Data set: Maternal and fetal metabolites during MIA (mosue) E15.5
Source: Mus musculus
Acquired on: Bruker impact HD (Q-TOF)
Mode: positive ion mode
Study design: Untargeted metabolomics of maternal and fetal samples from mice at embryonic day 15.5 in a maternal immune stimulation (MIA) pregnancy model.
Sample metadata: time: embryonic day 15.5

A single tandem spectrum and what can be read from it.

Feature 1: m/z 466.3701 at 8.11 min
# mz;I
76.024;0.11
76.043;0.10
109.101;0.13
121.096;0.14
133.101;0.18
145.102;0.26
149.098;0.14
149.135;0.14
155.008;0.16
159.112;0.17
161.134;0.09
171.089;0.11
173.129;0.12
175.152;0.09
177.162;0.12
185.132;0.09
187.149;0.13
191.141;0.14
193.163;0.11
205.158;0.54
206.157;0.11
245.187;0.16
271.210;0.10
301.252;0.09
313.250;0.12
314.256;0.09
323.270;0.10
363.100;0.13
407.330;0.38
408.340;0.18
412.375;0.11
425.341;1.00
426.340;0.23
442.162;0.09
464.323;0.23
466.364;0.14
Low-mass fragments fit 159.112 C7H15N2O2+, 133.101 C10H13+, 121.096 C4H13N2O2+, 109.101 C8H13+.
